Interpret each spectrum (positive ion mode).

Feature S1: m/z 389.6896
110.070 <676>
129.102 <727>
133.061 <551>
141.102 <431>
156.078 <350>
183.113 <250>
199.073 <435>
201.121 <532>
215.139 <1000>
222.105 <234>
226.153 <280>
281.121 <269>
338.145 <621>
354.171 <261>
Low-mass fragments fit 141.102 C7H13N2O+, 129.102 C6H13N2O+. RT 169 s.

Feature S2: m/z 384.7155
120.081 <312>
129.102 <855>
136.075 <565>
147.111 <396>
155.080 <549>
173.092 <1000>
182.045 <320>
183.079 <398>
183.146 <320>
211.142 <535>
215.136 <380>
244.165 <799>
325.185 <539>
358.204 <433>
Low-mass fragments fit 147.111 C6H15N2O2+, 129.102 C6H13N2O+, 120.081 C8H10N+. Often a marker: 120.081 (phenylalanine immonium); isomers are possible. RT 170 s.

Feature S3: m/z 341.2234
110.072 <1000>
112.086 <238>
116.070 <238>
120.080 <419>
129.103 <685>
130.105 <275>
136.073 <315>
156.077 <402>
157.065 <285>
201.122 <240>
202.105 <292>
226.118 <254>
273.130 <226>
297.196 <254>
Low-mass fragments fit 129.103 C6H13N2O+, 120.080 C8H10N+, 116.070 C5H10NO2+. Often a marker: 120.080 (phenylalanine immonium); isomers are possible. RT 170 s.

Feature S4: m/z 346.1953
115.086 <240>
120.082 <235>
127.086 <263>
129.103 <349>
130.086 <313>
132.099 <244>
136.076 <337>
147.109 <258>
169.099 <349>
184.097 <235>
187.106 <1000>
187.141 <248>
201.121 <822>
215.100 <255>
Ion formula probably C15H28N3O6+. Confidence 0.63. RT 185 s.
Structure candidates for C15H27N3O6 [M+H]+, most likely first: Leu-Asp-Val, CC(C)CC(N)C(=O)NC(CC(=O)O)C(=O)NC(C(=O)O)C(C)C, p=14% | Val-Asp-Ile, CCC(C)C(NC(=O)C(CC(=O)O)NC(=O)C(N)C(C)C)C(=O)O, p=8% | Asp-Val-Leu, CC(C)CC(NC(=O)C(NC(=O)C(N)CC(=O)O)C(C)C)C(=O)O, p=7% | Ile-Asp-Val, CCC(C)C(N)C(=O)NC(CC(=O)O)C(=O)NC(C(=O)O)C(C)C, p=5% | Val-Asp-Leu, CC(C)CC(NC(=O)C(CC(=O)O)NC(=O)C(N)C(C)C)C(=O)O, p=4% | none of these, p=62%

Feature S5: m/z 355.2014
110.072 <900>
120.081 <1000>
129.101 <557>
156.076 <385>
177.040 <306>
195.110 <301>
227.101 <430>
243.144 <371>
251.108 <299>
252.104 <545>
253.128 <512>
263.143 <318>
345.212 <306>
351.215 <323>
Low-mass fragments fit 120.081 C8H10N+. Often a marker: 120.081 (phenylalanine immonium); isomers are possible. RT 185 s.

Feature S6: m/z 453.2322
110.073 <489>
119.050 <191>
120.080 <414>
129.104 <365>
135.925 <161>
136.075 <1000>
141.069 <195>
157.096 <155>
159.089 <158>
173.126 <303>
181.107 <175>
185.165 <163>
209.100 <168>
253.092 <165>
Low-mass fragments fit 141.069 C11H9+, 120.080 C8H10N+. Often a marker: 120.080 (phenylalanine immonium); isomers are possible. RT 186 s.

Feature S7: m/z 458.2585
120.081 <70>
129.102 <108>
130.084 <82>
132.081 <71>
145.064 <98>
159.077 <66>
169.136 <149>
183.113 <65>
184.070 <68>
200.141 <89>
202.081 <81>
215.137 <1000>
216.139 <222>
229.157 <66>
Low-mass fragments fit 132.081 C9H10N+, 120.081 C8H10N+. RT 187 s.

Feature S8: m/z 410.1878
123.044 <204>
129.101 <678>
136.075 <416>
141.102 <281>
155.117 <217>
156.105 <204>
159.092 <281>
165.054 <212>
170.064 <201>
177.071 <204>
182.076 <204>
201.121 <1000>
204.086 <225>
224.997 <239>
Low-mass fragments fit 123.044 C7H7O2+. RT 197 s.

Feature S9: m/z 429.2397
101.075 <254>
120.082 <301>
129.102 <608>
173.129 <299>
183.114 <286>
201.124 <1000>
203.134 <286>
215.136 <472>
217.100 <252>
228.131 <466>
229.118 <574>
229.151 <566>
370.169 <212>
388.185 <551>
Neutral losses: C3H9N to 370.169. Low-mass fragments fit 129.102 C6H13N2O+. RT 208 s.

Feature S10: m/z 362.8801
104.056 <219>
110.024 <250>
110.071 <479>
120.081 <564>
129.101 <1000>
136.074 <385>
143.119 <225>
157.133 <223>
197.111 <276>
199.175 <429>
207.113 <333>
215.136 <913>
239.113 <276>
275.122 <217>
Low-mass fragments fit 157.133 C8H17N2O+, 120.081 C8H10N+, 110.024 C5H4NO2+. Often a marker: 120.081 (phenylalanine immonium); isomers are possible. RT 210 s.

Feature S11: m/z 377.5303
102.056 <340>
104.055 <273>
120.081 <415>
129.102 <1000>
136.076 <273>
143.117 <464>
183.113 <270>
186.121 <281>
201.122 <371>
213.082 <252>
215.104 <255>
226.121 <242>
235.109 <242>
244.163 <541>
Low-mass fragments fit 129.102 C6H13N2O+, 120.081 C8H10N+, 102.056 C4H8NO2+. Often a marker: 120.081 (phenylalanine immonium); isomers are possible. RT 212 s.

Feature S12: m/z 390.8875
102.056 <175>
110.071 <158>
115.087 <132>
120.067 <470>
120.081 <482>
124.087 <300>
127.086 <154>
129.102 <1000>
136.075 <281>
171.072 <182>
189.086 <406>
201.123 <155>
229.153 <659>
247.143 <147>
Low-mass fragments fit 120.081 C8H10N+, 115.087 C5H11N2O+. Often a marker: 120.081 (phenylalanine immonium); isomers are possible. RT 218 s.

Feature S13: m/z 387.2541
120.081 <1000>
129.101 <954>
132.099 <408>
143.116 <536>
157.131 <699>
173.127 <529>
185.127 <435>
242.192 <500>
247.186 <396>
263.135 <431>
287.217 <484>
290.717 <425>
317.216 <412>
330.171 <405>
Low-mass fragments fit 120.081 C8H10N+. Often a marker: 120.081 (phenylalanine immonium); isomers are possible. RT 225 s.

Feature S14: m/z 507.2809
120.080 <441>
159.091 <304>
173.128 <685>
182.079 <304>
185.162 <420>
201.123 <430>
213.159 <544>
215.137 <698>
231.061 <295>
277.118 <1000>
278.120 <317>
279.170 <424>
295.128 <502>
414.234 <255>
Low-mass fragments fit 159.091 C10H11N2+, 120.080 C8H10N+. Often a marker: 159.091 (tryptophan immonium), 120.080 (phenylalanine immonium); isomers are possible. RT 234 s.

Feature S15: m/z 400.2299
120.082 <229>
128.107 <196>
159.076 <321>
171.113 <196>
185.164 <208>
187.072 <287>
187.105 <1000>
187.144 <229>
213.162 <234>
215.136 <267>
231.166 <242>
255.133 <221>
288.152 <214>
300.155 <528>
Low-mass fragments fit 128.107 C7H14NO+. RT 237 s.

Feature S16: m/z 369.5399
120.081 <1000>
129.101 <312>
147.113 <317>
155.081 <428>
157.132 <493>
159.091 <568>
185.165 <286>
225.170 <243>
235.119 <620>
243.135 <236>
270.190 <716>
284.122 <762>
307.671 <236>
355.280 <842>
Low-mass fragments fit 159.091 C10H11N2+, 120.081 C8H10N+. Often a marker: 159.091 (tryptophan immonium), 120.081 (phenylalanine immonium); isomers are possible. RT 240 s.

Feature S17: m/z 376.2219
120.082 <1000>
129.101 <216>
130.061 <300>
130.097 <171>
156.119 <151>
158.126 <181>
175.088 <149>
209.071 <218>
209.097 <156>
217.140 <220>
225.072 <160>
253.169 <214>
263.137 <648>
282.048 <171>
Low-mass fragments fit 130.097 C5H12N3O+. RT 240 s.

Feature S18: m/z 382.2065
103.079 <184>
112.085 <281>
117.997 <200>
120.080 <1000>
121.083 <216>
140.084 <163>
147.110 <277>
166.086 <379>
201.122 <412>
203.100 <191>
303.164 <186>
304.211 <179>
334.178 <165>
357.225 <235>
Low-mass fragments fit 120.080 C8H10N+. Often a marker: 120.080 (phenylalanine immonium); isomers are possible. RT 240 s.

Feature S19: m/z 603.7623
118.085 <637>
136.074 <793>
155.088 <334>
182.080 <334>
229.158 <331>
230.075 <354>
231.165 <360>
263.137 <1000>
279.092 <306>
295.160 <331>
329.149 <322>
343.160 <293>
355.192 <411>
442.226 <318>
Low-mass fragments fit 118.085 C5H12NO2+. RT 243 s.

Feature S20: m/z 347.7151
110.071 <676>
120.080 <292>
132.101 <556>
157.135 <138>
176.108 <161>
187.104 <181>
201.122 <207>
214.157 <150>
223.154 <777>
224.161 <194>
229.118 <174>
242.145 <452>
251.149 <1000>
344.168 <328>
Low-mass fragments fit 120.080 C8H10N+. Often a marker: 120.080 (phenylalanine immonium); isomers are possible. RT 244 s.

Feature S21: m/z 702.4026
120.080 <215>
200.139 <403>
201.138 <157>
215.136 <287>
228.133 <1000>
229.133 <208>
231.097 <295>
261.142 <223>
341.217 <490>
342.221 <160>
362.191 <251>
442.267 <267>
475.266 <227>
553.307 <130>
Likely formula C31H55N7O11 ([M+H]+, ion C31H56N7O11+). Likely class: Carboxylic acids and derivatives. Confidence 0.85. RT 252 s.

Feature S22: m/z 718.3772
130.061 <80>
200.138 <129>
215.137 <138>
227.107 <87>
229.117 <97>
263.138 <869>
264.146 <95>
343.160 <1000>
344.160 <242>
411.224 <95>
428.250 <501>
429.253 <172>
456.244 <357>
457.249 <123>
Likely formula C34H51N7O10 ([M+H]+, ion C34H52N7O10+). Confidence 0.90. RT 255 s.

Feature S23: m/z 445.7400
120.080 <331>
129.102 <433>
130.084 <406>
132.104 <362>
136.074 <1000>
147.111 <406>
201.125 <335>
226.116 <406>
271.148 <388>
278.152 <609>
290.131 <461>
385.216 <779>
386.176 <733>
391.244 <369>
Low-mass fragments fit 120.080 C8H10N+. Often a marker: 120.080 (phenylalanine immonium); isomers are possible. RT 257 s.

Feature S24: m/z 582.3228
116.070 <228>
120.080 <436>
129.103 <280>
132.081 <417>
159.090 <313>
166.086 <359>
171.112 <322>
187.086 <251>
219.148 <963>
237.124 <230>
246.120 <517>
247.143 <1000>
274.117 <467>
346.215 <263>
Low-mass fragments fit 132.081 C9H10N+, 120.080 C8H10N+, 116.070 C5H10NO2+. Often a marker: 120.080 (phenylalanine immonium); isomers are possible. RT 262 s.

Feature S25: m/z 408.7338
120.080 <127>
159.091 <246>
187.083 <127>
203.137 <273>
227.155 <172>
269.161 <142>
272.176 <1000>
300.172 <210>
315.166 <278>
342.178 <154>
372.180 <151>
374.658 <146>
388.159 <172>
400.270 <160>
Low-mass fragments fit 159.091 C10H11N2+, 120.080 C8H10N+. Often a marker: 159.091 (tryptophan immonium); isomers are possible. RT 265 s.

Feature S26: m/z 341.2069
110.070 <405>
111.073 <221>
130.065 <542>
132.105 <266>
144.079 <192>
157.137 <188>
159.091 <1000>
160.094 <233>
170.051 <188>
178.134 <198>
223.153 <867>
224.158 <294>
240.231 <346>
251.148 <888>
Low-mass fragments fit 130.065 C9H8N+, 110.070 C5H8N3+. Often a marker: 130.065 (indole methylene), 110.070 (histidine immonium); isomers are possible. RT 268 s.

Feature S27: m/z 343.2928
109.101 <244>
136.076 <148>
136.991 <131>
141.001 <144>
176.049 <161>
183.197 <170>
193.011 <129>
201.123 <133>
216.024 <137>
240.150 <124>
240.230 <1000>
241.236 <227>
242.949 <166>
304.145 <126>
Ion formula probably C19H39N2O3+. Some main peaks are unassigned, so the spectrum may be mixed. RT 287 s.

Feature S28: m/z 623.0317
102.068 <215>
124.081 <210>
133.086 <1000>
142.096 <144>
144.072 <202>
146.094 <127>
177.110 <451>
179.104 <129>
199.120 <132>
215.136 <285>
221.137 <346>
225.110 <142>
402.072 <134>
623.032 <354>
Low-mass fragments fit 133.086 C6H13O3+. Often a marker: 133.086 (polyethylene glycol unit); isomers are possible. RT 301 s.

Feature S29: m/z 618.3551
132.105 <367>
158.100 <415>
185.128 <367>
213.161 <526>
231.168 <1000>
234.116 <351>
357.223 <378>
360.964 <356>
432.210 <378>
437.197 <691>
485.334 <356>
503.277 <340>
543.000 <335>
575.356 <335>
No annotation. RT 324 s.

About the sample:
Sample origin: Homo sapiens
MS platform: maXis
Study design: Sputum from cystic fibrosis patients was cultured at different pH values (5 to 8.5) to see how pH changes the sputum metabolome. Each patient sample is compared across the pH series, with uncultured sputum and a control series (Con) also included.
Clinical group: cystic fibrosis
Material: cystic fibrosis sputum
Treatment: uncultured sputum
Dataset: WinCF pH Experiment Dec 2015
